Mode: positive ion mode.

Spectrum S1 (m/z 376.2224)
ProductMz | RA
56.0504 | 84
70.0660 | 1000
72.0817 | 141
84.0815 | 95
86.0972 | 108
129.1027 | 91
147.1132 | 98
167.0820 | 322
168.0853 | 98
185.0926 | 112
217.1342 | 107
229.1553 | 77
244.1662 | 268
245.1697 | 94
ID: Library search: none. Formula: undetermined. Low-mass fragments fit 167.0820 C8H11N2O2+, 147.1132 C6H15N2O2+, 129.1027 C6H13N2O+, 86.0972 C5H12N+, 84.0815 C5H10N+. Retention 439 s.

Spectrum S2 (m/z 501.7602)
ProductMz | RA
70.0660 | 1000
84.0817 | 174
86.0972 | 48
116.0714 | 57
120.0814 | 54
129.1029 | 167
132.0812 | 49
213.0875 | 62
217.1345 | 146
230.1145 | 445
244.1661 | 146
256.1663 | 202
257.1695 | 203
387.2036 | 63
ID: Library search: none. Formula: undetermined. Low-mass fragments fit 129.1029 C6H13N2O+, 120.0814 C8H10N+, 116.0714 C5H10NO2+. Retention 355 s.

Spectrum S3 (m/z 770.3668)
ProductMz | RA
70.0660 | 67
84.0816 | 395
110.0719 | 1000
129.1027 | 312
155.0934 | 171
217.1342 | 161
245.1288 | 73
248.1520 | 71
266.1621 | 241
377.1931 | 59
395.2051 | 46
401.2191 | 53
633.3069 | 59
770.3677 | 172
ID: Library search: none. Formula: undetermined. Low-mass fragments fit 155.0934 C6H11N4O+, 129.1027 C6H13N2O+, 110.0719 C5H8N3+. Possible markers: 110.0719 (histidine immonium). Retention 326 s.

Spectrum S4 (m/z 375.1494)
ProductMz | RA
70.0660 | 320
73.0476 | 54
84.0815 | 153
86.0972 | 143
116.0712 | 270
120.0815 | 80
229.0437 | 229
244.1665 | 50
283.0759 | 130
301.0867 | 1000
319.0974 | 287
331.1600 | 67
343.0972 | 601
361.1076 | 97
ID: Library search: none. Formula: undetermined. Low-mass fragments fit 120.0815 C8H10N+, 116.0712 C5H10NO2+, 86.0972 C5H12N+, 84.0815 C5H10N+. Possible markers: 84.0815 (lysine or pipecolate immonium). Retention 474 s.

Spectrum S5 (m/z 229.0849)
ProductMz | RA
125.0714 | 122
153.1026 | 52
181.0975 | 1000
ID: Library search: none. Formula: undetermined. Low-mass fragments fit 153.1026 C8H13N2O+, 125.0714 C6H9N2O+. Retention 342 s.

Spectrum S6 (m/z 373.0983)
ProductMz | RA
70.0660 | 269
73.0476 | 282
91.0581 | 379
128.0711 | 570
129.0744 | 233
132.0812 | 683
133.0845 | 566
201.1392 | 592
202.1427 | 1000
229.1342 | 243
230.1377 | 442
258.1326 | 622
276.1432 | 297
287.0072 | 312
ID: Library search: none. Formula: undetermined. Low-mass fragments fit 132.0812 C9H10N+, 128.0711 C6H10NO2+. Retention 476 s.

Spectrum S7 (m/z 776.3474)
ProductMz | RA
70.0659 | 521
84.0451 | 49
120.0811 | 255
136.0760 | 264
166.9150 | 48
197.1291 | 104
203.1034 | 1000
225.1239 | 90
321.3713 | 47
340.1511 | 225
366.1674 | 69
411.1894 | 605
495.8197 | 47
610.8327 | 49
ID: C35H50N7O13+; most likely C35H49N7O13 as [M+H]+. No structure assigned. Class: Polypeptides. Confidence 0.90. Retention 509 s.
Peak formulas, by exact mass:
- 70.0659 = C4H8N+
- 84.0451 = C4H6NO+
- 120.0811 = C8H10N+
- 136.0760 = C8H10NO+
- 197.1291 = C10H17N2O2+
- 203.1034 = C8H15N2O4+
- 225.1239 = C11H17N2O3+
- 340.1511 = C15H22N3O6+
- 366.1674 = C17H24N3O6+
- 411.1894 = C18H27N4O7+
Candidates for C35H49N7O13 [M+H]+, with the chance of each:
- CC(C)CC(NC(=O)C1CCC(=O)N1)C(=O)NC(CC(=O)O)C(=O)NC(C)C(=O)NC(Cc1ccc(O)cc1)C(=O)N1CCCC1C(=O)NC(CO)C(=O)O (in silico), p=0.13
- CCC(C)C(NC(=O)C1CCC(=O)N1)C(=O)NC(CC(=O)O)C(=O)NC(C)C(=O)NC(Cc1ccc(O)cc1)C(=O)N1CCCC1C(=O)NC(CO)C(=O)O (in silico), p=0.05
- something else, p=0.82

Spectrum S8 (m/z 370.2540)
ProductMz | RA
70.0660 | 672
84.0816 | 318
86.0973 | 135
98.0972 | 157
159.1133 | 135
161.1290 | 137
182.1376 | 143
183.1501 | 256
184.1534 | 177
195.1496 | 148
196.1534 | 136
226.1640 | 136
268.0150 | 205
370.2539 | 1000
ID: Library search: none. Formula: undetermined. Low-mass fragments fit 161.1290 C7H17N2O2+, 159.1133 C7H15N2O2+, 98.0972 C6H12N+. Retention 270 s.

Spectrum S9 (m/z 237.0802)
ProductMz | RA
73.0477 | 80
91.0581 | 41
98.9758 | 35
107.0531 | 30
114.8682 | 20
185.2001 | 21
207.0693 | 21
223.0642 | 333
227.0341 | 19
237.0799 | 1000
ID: Reads as siloxane background ion. Confidence 0.95. Retention 493 s.

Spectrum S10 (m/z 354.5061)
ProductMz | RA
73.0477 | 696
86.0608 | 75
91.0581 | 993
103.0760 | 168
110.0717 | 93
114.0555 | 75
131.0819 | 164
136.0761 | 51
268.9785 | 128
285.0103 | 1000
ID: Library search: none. Formula: undetermined. Low-mass fragments fit 136.0761 C8H10NO+, 131.0819 C5H11N2O2+, 114.0555 C5H8NO2+, 110.0717 C5H8N3+, 103.0760 C5H11O2+, 86.0608 C4H8NO+. Retention 95 s.

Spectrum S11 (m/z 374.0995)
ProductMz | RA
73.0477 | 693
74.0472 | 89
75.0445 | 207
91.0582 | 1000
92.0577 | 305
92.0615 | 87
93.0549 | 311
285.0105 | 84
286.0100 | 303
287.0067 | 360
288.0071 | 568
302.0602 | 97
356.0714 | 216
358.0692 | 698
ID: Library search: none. Formula: undetermined. Low-mass fragments fit 93.0549 C3H9O3+, 75.0445 C3H7O2+. Retention 172 s.

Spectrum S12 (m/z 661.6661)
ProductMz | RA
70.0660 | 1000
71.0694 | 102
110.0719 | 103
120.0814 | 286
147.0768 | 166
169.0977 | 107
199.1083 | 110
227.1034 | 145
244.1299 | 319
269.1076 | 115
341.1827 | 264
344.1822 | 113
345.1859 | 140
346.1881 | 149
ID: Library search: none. Formula: undetermined. Low-mass fragments fit 169.0977 C8H13N2O2+, 147.0768 C5H11N2O3+, 120.0814 C8H10N+, 110.0719 C5H8N3+. Possible markers: 120.0814 (phenylalanine immonium). Retention 541 s.

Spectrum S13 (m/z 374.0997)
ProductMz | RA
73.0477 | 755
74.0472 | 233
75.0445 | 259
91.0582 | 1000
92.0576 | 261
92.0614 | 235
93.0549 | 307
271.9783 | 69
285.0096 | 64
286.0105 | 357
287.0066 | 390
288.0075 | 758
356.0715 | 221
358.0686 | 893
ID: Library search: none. Formula: undetermined. Low-mass fragments fit 93.0549 C3H9O3+, 75.0445 C3H7O2+. Retention 90 s.

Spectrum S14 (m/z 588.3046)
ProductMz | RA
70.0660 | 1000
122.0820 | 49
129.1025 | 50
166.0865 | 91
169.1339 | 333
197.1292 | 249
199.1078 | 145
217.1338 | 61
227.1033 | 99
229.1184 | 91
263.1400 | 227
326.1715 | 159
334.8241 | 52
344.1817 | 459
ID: [M+H]+ of C29H41N5O8; a weak lead is CC(C)C(NC(=O)C1CCCN1)C(=O)NC(CCC(=O)O)C(=O)N1CCCC1C(=O)NC(Cc1ccccc1)C(=O)O or something close to it. Confidence 0.51. Retention 357 s.
Peak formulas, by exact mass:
- 70.0660 = C4H8N+
- 122.0820 = C4H12NO3+
- 129.1025 = C6H13N2O+
- 166.0865 = C9H12NO2+
- 169.1339 = C9H17N2O+
- 197.1292 = C10H17N2O2+
- 199.1078 = C9H15N2O3+
- 217.1338 = C13H17N2O+
- 227.1033 = C10H15N2O4+
- 229.1184 = C10H17N2O4+
- 263.1400 = C14H19N2O3+
- 326.1715 = C15H24N3O5+

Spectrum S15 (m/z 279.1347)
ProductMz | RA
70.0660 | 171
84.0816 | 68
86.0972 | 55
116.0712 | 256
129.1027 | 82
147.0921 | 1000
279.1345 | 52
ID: [M+H]+ of C14H18N2O4, probably alpha-ribazole, Cc1cc2ncn(C3OC(CO)C(O)C3O)c2cc1C. Class: Nucleoside and nucleotide analogues. Confidence 0.78. Retention 324 s.
Peak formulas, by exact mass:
- 70.0660 = C4H8N+
- 84.0816 = C5H10N+ loss of C9H9NO4
- 86.0972 = C5H12N+ loss of C9H7NO4
- 116.0712 = C5H10NO2+ loss of C9H9NO2
- 129.1027 = C6H13N2O+ loss of C8H6O3
- 147.0921 = C9H11N2+ (piece *n1cnc2cc(C)c(C)cc21)
- 279.1345 = C14H19N2O4+ precursor
Candidates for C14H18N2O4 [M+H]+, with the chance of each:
- alpha-ribazole, Cc1cc2ncn(C3OC(CO)C(O)C3O)c2cc1C, p=0.78
- something else, p=0.22

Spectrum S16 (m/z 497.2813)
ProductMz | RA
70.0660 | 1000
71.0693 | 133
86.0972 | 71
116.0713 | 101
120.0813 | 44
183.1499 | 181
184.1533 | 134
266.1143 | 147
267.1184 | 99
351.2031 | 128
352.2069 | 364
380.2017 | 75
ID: Tentative composition C23H38N5O7+. The selected precursor is its M+1 isotope peak. Confidence 0.77. Retention 483 s.

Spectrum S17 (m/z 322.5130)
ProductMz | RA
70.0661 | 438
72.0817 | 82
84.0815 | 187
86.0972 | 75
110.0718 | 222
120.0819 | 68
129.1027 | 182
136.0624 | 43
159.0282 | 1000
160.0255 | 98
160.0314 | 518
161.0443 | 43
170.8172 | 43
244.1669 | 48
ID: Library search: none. Formula: undetermined. Low-mass fragments fit 110.0718 C5H8N3+, 86.0972 C5H12N+, 84.0815 C5H10N+. Possible markers: 110.0718 (histidine immonium), 84.0815 (lysine or pipecolate immonium). Retention 322 s.

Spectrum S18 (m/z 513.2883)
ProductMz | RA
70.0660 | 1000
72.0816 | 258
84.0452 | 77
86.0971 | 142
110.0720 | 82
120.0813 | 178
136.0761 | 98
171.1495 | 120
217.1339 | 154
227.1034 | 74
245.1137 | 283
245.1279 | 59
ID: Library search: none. Formula: undetermined. Low-mass fragments fit 171.1495 C9H19N2O+, 136.0761 C8H10NO+, 120.0813 C8H10N+, 110.0720 C5H8N3+, 86.0971 C5H12N+. Possible markers: 120.0813 (phenylalanine immonium). Retention 486 s.

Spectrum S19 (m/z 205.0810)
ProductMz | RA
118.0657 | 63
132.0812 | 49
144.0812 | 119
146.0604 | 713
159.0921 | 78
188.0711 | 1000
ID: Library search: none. Formula: undetermined. Low-mass fragments fit 159.0921 C10H11N2+, 144.0812 C10H10N+, 118.0657 C8H8N+. Retention 239 s.

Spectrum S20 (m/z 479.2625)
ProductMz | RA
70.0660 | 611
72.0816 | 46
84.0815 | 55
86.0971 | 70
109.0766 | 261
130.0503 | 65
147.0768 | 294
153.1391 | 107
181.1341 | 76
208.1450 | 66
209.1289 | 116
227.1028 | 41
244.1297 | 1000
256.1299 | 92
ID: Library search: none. Formula: undetermined. Low-mass fragments fit 153.1391 C9H17N2+, 147.0768 C5H11N2O3+, 130.0503 C5H8NO3+, 109.0766 C6H9N2+, 86.0971 C5H12N+, 84.0815 C5H10N+. Retention 497 s.

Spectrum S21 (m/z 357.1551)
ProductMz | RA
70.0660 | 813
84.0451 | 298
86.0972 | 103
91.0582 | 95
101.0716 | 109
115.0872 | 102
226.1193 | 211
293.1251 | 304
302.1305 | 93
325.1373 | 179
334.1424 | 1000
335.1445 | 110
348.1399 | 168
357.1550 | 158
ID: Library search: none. Formula: undetermined. Low-mass fragments fit 115.0872 C5H11N2O+, 101.0716 C4H9N2O+, 84.0451 C4H6NO+. Possible markers: 84.0451 (glutamate or glutamine fragment). Retention 368 s.

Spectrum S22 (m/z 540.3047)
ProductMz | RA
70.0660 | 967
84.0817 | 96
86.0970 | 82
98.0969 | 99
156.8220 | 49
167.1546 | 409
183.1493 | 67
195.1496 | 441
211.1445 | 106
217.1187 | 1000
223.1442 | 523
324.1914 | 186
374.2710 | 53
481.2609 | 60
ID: Tentative composition C25H42N5O8+. This ion alone may not settle the call. Confidence 0.65. Retention 343 s.
Peak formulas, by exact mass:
- 70.0660 = C4H8N+
- 84.0817 = C5H10N+
- 86.0970 = C5H12N+
- 98.0969 = C6H12N+
- 167.1546 = C10H19N2+
- 183.1493 = C10H19N2O+
- 195.1496 = C11H19N2O+
- 211.1445 = C11H19N2O2+
- 217.1187 = C9H17N2O4+
- 223.1442 = C12H19N2O2+
- 374.2710 = C23H36NO3+ loss of C2H6N4O5

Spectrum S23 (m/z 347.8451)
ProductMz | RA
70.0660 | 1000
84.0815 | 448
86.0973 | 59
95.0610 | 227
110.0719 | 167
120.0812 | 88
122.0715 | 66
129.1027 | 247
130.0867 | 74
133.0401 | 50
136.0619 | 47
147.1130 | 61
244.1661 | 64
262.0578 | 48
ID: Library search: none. Formula: undetermined. Low-mass fragments fit 147.1130 C6H15N2O2+, 130.0867 C6H12NO2+, 129.1027 C6H13N2O+, 122.0715 C6H8N3+, 120.0812 C8H10N+, 110.0719 C5H8N3+, 95.0610 C5H7N2+, 84.0815 C5H10N+. Possible markers: 110.0719 (histidine immonium), 84.0815 (lysine or pipecolate immonium). Retention 260 s.

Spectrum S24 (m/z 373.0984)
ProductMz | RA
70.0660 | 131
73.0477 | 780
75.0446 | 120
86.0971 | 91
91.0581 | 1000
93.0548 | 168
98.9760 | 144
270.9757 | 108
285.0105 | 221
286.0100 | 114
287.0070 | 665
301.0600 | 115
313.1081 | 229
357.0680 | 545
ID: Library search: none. Formula: undetermined. Low-mass fragments fit 93.0548 C3H9O3+, 86.0971 C5H12N+, 75.0446 C3H7O2+. Retention 330 s.

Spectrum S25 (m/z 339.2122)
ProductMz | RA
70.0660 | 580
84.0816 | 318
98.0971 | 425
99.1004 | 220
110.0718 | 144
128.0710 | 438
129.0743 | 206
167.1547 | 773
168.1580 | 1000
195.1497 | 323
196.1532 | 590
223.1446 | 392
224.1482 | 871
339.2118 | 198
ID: C17H28N3O4+; most likely C17H27N3O4 as [M+H]+. No structure assigned. Class: Carboxylic acids and derivatives. The selected precursor is its M+1 isotope peak. Confidence 0.83. Retention 451 s.

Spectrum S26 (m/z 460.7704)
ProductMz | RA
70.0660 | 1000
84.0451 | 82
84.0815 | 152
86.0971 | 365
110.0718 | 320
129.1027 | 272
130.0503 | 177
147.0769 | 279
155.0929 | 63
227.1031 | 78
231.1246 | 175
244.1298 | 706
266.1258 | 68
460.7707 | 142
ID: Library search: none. Formula: undetermined. Low-mass fragments fit 155.0929 C6H11N4O+, 147.0769 C5H11N2O3+, 130.0503 C5H8NO3+, 129.1027 C6H13N2O+, 110.0718 C5H8N3+, 86.0971 C5H12N+, 84.0815 C5H10N+, 84.0451 C4H6NO+. Possible markers: 110.0718 (histidine immonium), 86.0971 (leucine or isoleucine immonium), 84.0815 (lysine or pipecolate immonium). Retention 257 s.

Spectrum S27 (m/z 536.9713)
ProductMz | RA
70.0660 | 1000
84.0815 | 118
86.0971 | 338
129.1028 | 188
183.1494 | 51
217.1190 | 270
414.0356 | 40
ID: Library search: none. Formula: undetermined. Low-mass fragments fit 129.1028 C6H13N2O+, 86.0971 C5H12N+, 84.0815 C5H10N+. Possible markers: 86.0971 (leucine or isoleucine immonium). Retention 303 s.

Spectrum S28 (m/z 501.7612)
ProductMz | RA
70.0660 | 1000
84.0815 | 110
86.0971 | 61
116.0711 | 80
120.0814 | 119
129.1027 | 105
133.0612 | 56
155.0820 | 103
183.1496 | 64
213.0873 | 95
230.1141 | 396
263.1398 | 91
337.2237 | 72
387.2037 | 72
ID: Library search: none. Formula: undetermined. Low-mass fragments fit 155.0820 C7H11N2O2+, 129.1027 C6H13N2O+, 120.0814 C8H10N+, 116.0711 C5H10NO2+, 86.0971 C5H12N+, 84.0815 C5H10N+. Retention 391 s.

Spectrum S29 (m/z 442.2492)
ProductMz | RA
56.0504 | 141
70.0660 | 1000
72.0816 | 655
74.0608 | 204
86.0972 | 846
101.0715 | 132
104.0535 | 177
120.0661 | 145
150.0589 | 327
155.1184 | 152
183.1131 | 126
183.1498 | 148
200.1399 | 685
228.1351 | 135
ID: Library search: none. Formula: undetermined. Low-mass fragments fit 155.1184 C8H15N2O+, 120.0661 C4H10NO3+, 101.0715 C4H9N2O+, 86.0972 C5H12N+. Possible markers: 86.0972 (leucine or isoleucine immonium). Retention 478 s.

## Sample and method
Organism or sample type: Pseudomonas fluorescens
MS platform: Q Exactive
Preparation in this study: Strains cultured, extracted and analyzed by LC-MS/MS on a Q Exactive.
Strain: XD-MeHg-B2
Study: Tiny Earth JGI strains Batch 1
